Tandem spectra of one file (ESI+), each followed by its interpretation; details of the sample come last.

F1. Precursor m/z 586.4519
89.060 100 [C4H9O2+]; 133.086 36 [C6H13O3+]; 586.452 32 [precursor]; 569.426 29 [C29H61O10+ (loss of NH3)]; 57.070 26 [C4H9+]; 71.086 24 [C5H11+]; 85.101 21 [C6H13+]; 177.112 13 [C8H17O4+]; 570.430 11; 73.065 8 [C4H9O+]; 243.232 7 [C15H31O2+]; 87.044 6 [C4H7O2+]; 117.091 5 [C6H13O2+]; 287.259 4 [C17H35O3+]; 90.063 4; 415.255 4 [C18H39O10+ (loss of C11H25N)]; 99.117 4; 97.101 3; 221.138 3; 155.180 2; 134.089 2
-> Tentatively CCCCCCCCCCCOCCOCCOCCOCCOCCOCCOCCOCCOCCO or a related isomer (C29H60O10, [M+NH4]+). Likely class: Organooxygen compounds. Retention 2177 s.
Structure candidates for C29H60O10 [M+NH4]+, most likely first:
- CCCCCCCCCCCOCCOCCOCCOCCOCCOCCOCCOCCOCCO (0.62)
- something else (0.38)

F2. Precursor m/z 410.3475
89.060 100; 393.321 64 [C21H45O6+ (loss of NH3)]; 133.086 38; 57.070 25 [C4H9+]; 71.086 23 [C5H11+]; 85.101 22 [C6H13+]; 394.324 18; 239.149 13 [C10H23O6+ (loss of C11H25N)]; 177.112 8; 90.063 5; 243.232 4; 73.065 4 [C4H9O+]; 99.117 4; 134.089 3; 410.347 3 [precursor]; 151.096 2; 395.327 2; 97.101 2; 107.070 2; 155.179 2; 83.086 2; 195.123 2; 287.258 2
-> Tentatively 2-[2-[2-[2-(2-undecoxyethoxy)ethoxy]ethoxy]ethoxy]ethanol, CCCCCCCCCCCOCCOCCOCCOCCOCCO or a related isomer (C21H44O6, [M+NH4]+). Likely class: Organooxygen compounds. Retention 2175 s.
Structure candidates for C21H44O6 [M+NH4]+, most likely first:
- 2-[2-[2-[2-(2-undecoxyethoxy)ethoxy]ethoxy]ethoxy]ethanol, CCCCCCCCCCCOCCOCCOCCOCCOCCO (0.56)
- CC(C)CCCCCCCCOCCOCCOCCOCCOCCO (0.06)
- CCCCCCCC(C)CCOCCOCCOCCOCCOCCO (0.05)
- CCC(C)CCCCCCCOCCOCCOCCOCCOCCO (0.05)
- something else (0.28)

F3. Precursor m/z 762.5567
89.060 100 [C4H9O2+]; 133.086 43 [C6H13O3+]; 762.556 40 [precursor]; 57.070 27 [C4H9+]; 71.086 24 [C5H11+]; 85.101 20 [C6H13+]; 177.112 15 [C8H17O4+]; 745.528 14 [C37H77O14+ (loss of NH3)]; 87.044 14 [C4H7O2+]; 73.065 10 [C4H9O+]; 117.091 7 [C6H13O2+]; 365.185 6; 243.231 6 [C15H31O2+]; 287.258 6 [C17H35O3+]; 746.531 5; 101.071 5; 99.117 5 [C7H15+]; 90.063 5; 760.377 4; 199.205 4; 221.138 3; 97.102 3; 83.086 3; 395.195 3; 397.210 3; 69.070 3; 306.136 2; 155.070 2; 364.174 2; 591.361 2; 155.179 2; 59.061 2; 131.070 2
-> Likely formula C37H76O14 ([M+NH4]+, ion C37H80NO14+). Likely class: Organooxygen compounds. Retention 2177 s.
Structure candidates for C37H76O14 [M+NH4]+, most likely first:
- CCCCCCCCCCCOCCOCCOCCOCCOCCOCCOCCOCCOCCOCCOCCOCCOCCO (0.46)
- something else (0.54)

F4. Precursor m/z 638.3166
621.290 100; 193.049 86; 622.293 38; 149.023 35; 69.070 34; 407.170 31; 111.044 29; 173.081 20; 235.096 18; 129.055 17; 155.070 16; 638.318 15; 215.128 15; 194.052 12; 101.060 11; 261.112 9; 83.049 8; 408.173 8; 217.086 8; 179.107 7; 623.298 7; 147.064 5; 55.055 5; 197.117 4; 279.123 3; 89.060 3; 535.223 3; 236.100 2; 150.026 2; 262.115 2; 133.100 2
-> Precursor loses NH3 to 621.290. Small ions: 83.049 C5H7O+, 69.070 C5H9+. Retention 2173 s.

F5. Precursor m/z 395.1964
395.197 100 [precursor]; 89.060 97; 133.086 37; 57.070 29 [C4H9+]; 71.086 27 [C5H11+]; 85.101 19 [C6H13+]; 227.201 17; 393.321 16; 239.148 15; 227.117 10 [C14H15N2O+ (loss of C9H12O3)]; 380.174 10 [C22H24N2O4+•]; 177.112 9; 133.050 9 [C5H9O4+]; 381.179 8 [C22H25N2O4+ (loss of CH2)]; 393.182 8; 281.164 8 [C18H21N2O+ (loss of C5H6O3)]; 90.063 7; 228.204 5; 134.090 5; 279.149 5 [C18H19N2O+ (loss of C5H8O3)]; 243.232 4; 251.118 4 [C16H15N2O+ (loss of C7H12O3)]; 73.065 4 [C4H9O+]; 99.117 4; 240.153 4; 86.105 4; 379.305 3; 58.074 3; 212.095 3; 322.129 3; 379.687 3; 72.089 3; 349.156 3; 199.206 2; 151.097 2; 75.044 2
-> Likely formula C23H26N2O4 ([M+H]+, ion C23H27N2O4+). Retention 2176 s.

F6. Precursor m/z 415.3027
415.303 100 [precursor]; 119.086 52 [C9H11+]; 120.089 6; 89.060 2; 91.054 2
-> Tentatively 2-[2-[2-[2-(2-undecoxyethoxy)ethoxy]ethoxy]ethoxy]ethanol, CCCCCCCCCCCOCCOCCOCCOCCOCCO or a related isomer (C21H44O6, [M+Na]+). Likely class: Organooxygen compounds. This ion alone may not settle the call. Retention 2176 s.

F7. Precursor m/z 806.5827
89.060 100 [C4H9O2+]; 806.582 34 [precursor]; 133.086 33 [C6H13O3+]; 71.086 24 [C5H11+]; 85.101 22 [C6H13+]; 57.070 22 [C4H9+]; 87.044 16 [C4H7O2+]; 177.112 13 [C8H17O4+]; 229.098 12; 73.065 10 [C4H9O+]; 789.549 10; 117.091 10 [C6H13O2+]; 155.070 9 [C8H11O3+]; 193.049 7 [C10H9O4+]; 243.231 6 [C15H31O2+]; 111.044 5 [C6H7O2+]; 149.023 5 [C8H5O3+]; 69.070 5 [C5H9+]; 790.558 5; 173.080 4 [C8H13O4+]; 221.138 3; 287.258 3; 775.327 3; 207.065 3; 134.089 3; 475.187 3; 90.063 3; 363.171 3; 789.348 3; 349.154 3; 107.070 2; 199.207 2; 97.101 2; 101.060 2; 83.086 2; 155.180 2
-> Tentatively CCCCCCCCCCCOCCOCCOCCOCCOCCOCCOCCOCCOCCOCCOCCOCCOCCOCCO or a related isomer (C39H80O15, [M+NH4]+). Likely class: Organooxygen compounds. Retention 2178 s.
Structure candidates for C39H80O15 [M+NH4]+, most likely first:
- CCCCCCCCCCCOCCOCCOCCOCCOCCOCCOCCOCCOCCOCCOCCOCCOCCOCCO (0.38)
- something else (0.62)

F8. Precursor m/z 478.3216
478.321 100 [precursor]; 434.259 11 [C30H32N3+ (loss of C3H8)]; 435.262 4; 449.282 3 [C31H35N3+•]; 89.060 3; 329.201 2 [C23H25N2+ (loss of C10H15N)]; 133.086 1; 448.274 1 [C31H34N3+ (loss of C2H6)]; 450.286 1; 285.138 1 [C20H17N2+ (loss of C13H23N)]; 476.305 1; 71.086 1 [C5H11+]; 57.070 1 [C4H9+]; 434.199 1; 85.102 1 [C6H13+]; 405.223 1; 300.161 1
-> Tentatively CCN=C1C=CC(=C(c2ccc(N(CC)CC)cc2)c2ccc(N(CC)CC)cc2)c2ccccc21 (C33H39N3, [M+H]+). Likely class: Benzene and substituted derivatives. Retention 2179 s.
Structure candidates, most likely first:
- CCN=C1C=CC(=C(c2ccc(N(CC)CC)cc2)c2ccc(N(CC)CC)cc2)c2ccccc21 as [M+H]+ (0.51)
- cascade blue, CCNc1cc(C(=C2C=CC(=[N+](CC)CC)C=C2)c2ccc(N(CC)CC)cc2)cc2ccccc12 as [M]+ (0.08)
- CCN=C1C=C(c2ccc(N(CC)CC)cc2)C(=Cc2ccc(N(CC)CC)cc2)c2ccccc21 as [M+H]+ (0.06)
- something else (0.35)

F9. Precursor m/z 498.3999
89.060 100 [C4H9O2+]; 481.374 41 [C25H53O8+ (loss of NH3)]; 133.086 39 [C6H13O3+]; 71.086 24 [C5H11+]; 57.070 23 [C4H9+]; 85.101 21 [C6H13+]; 498.400 17 [precursor]; 482.377 15; 177.112 12 [C8H17O4+]; 327.201 7 [C14H31O8+ (loss of C11H25N)]; 73.065 7 [C4H9O+]; 243.232 7 [C15H31O2+]; 90.063 4; 287.258 4; 99.117 4 [C7H15+]; 117.091 4 [C6H13O2+]; 87.044 3; 221.138 3; 155.179 3; 97.101 3; 134.090 2; 483.382 2; 83.086 2; 199.206 2
-> Tentatively CCCCCCCCCCCOCCOCCOCCOCCOCCOCCOCCO or a related isomer (C25H52O8, [M+NH4]+). Likely class: Organooxygen compounds. Retention 2176 s.
Structure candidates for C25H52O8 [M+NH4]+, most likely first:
- CCCCCCCCCCCOCCOCCOCCOCCOCCOCCOCCO (0.54)
- something else (0.46)

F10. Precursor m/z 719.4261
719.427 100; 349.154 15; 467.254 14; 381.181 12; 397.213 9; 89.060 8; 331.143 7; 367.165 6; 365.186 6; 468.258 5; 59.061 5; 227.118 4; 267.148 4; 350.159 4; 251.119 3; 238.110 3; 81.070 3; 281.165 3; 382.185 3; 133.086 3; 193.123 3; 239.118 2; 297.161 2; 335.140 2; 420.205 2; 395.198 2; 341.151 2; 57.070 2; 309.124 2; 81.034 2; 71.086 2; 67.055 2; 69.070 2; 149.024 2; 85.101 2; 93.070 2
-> Small ions: 93.070 C7H9+, 89.060 C4H9O2+, 85.101 C6H13+, 81.070 C6H9+, 81.034 C5H5O+, 71.086 C5H11+, 69.070 C5H9+, 67.055 C5H7+, 59.061 C2H7N2+, 57.070 C4H9+. Retention 2174 s.

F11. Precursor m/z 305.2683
89.060 100; 151.096 43 [C6H15O4+ (loss of C11H22)]; 57.070 31 [C4H9+]; 71.086 26 [C5H11+]; 85.101 22 [C6H13+]; 133.086 18; 91.054 10 [C7H7+]; 305.268 6 [precursor]; 107.070 5 [C4H11O3+ (loss of C13H26O)]; 90.063 5; 99.117 3; 58.066 3; 152.100 3; 212.237 3; 73.065 2
-> [M+H]+ of C17H36O4; probably 2-[2-(2-undecoxyethoxy)ethoxy]ethanol, CCCCCCCCCCCOCCOCCOCCO or a near isomer. Likely class: Organooxygen compounds. Retention 2173 s.
Structure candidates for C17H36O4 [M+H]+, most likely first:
- 2-[2-(2-undecoxyethoxy)ethoxy]ethanol, CCCCCCCCCCCOCCOCCOCCO (0.70)
- 2-[2-[2-(2-methyldecoxy)ethoxy]ethoxy]ethanol, CCCCCCCCC(C)COCCOCCOCCO (0.04)
- something else (0.26)

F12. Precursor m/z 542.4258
89.060 100 [C4H9O2+]; 133.086 37 [C6H13O3+]; 525.400 36 [C27H57O9+ (loss of NH3)]; 542.426 27 [precursor]; 57.070 24 [C4H9+]; 71.086 24 [C5H11+]; 85.101 21 [C6H13+]; 526.403 12; 177.112 11 [C8H17O4+]; 73.065 7 [C4H9O+]; 371.228 6 [C16H35O9+ (loss of C11H25N)]; 243.232 6 [C15H31O2+]; 117.091 5 [C6H13O2+]; 99.117 5 [C7H15+]; 87.044 4 [C4H7O2+]; 90.063 4; 287.258 3; 221.138 3; 97.101 3; 199.206 2; 134.089 2; 527.404 2; 155.179 2
-> Tentatively CCCCCCCCCCCOCCOCCOCCOCCOCCOCCOCCOCCO or a related isomer (C27H56O9, [M+NH4]+). Likely class: Organooxygen compounds. Retention 2176 s.
Structure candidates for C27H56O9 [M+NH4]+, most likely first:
- CCCCCCCCCCCOCCOCCOCCOCCOCCOCCOCCOCCO (0.59)
- something else (0.41)

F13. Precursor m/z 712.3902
249.112 100 [C14H17O4+]; 163.039 75 [C9H7O3+]; 69.070 71 [C5H9+]; 111.044 59 [C6H7O2+]; 463.232 45 [C25H35O8+]; 215.128 43 [C11H19O4+]; 129.055 42 [C6H9O3+]; 429.248 38 [C22H37O8+]; 101.060 27 [C5H9O2+]; 149.023 23 [C8H5O3+]; 181.049 22 [C9H9O4+]; 677.353 22 [C36H53O12+ (loss of H2O + NH3)]; 301.201 20 [C16H29O5+]; 229.143 20 [C12H21O4+]; 147.065 18 [C6H11O4+]; 250.115 17; 235.096 17 [C13H15O4+]; 83.049 15 [C5H7O+]; 464.236 12; 678.357 11; 197.117 10 [C11H17O3+]; 449.216 10 [C24H33O8+]; 430.253 9; 663.337 8 [C35H51O12+ (loss of CH7NO)]; 695.364 8 [C36H55O13+ (loss of NH3)]; 164.042 7; 179.106 7 [C11H15O2+]; 681.275 6; 55.055 6 [C4H7+]; 273.139 6; 143.070 6 [C7H11O3+]; 217.086 5 [C13H13O3+]; 321.169 5 [C18H25O5+]; 115.075 5 [C6H11O2+]; 298.273 5 [C18H36NO2+]; 193.049 4 [C10H9O4+]
-> Ion formula probably C36H58NO13+. Retention 2179 s.

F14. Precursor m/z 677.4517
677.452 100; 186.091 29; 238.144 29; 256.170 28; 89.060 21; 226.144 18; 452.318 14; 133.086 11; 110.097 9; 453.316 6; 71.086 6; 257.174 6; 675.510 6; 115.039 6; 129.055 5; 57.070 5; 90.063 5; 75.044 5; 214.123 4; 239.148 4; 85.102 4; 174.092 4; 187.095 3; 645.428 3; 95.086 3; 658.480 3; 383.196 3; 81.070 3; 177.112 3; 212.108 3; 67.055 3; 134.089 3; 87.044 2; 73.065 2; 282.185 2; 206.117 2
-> Precursor loses CH4O to 645.428. Small ions: 115.039 C5H7O3+, 110.097 C7H12N+, 95.086 C7H11+, 89.060 C4H9O2+, 87.044 C4H7O2+, 85.102 C6H13+, 81.070 C6H9+, 75.044 C3H7O2+, 73.065 C4H9O+, 71.086 C5H11+, 67.055 C5H7+, 57.070 C4H9+. Retention 2179 s.

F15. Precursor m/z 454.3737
89.060 100 [C4H9O2+]; 437.347 57 [C23H49O7+ (loss of NH3)]; 133.086 37 [C6H13O3+]; 57.070 25 [C4H9+]; 71.086 24 [C5H11+]; 85.101 21 [C6H13+]; 438.351 17; 177.112 11 [C8H17O4+]; 283.175 9 [C12H27O7+ (loss of C11H25N)]; 454.374 8 [precursor]; 243.232 6 [C15H31O2+]; 73.065 6 [C4H9O+]; 90.063 4; 99.117 4 [C7H15+]; 287.258 3; 87.044 3; 117.091 3; 134.089 2; 83.086 2; 155.179 2; 439.356 2; 107.070 2; 97.101 2
-> Tentatively CCCCCCCCCCCOCCOCCOCCOCCOCCOCCO or a related isomer (C23H48O7, [M+NH4]+). Likely class: Organooxygen compounds. Retention 2176 s.
Structure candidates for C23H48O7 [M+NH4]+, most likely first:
- CCCCCCCCCCCOCCOCCOCCOCCOCCOCCO (0.66)
- something else (0.34)

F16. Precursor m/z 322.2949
89.060 100; 305.268 59 [C17H37O4+ (loss of NH3)]; 151.096 56 [C6H15O4+ (loss of C11H25N)]; 57.070 29 [C4H9+]; 71.086 27 [C5H11+]; 133.086 24; 85.101 22 [C6H13+]; 306.272 12; 107.070 5 [C4H11O3+]; 152.100 4; 90.063 4; 99.117 3; 243.232 3; 97.101 2; 155.180 2; 83.086 2
-> [M+NH4]+ of C17H36O4; probably 2-[2-(2-undecoxyethoxy)ethoxy]ethanol, CCCCCCCCCCCOCCOCCOCCO or a near isomer. Likely class: Organooxygen compounds. Retention 2174 s.
Structure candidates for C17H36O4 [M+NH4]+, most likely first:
- 2-[2-(2-undecoxyethoxy)ethoxy]ethanol, CCCCCCCCCCCOCCOCCOCCO (0.72)
- something else (0.28)

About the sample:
Organism: Mitragyna speciosa
Mass spectrometer: Q Exactive Plus
Sample: method: positive mode, Q Exactive Plus; strain: red vein; material: leaf
Project: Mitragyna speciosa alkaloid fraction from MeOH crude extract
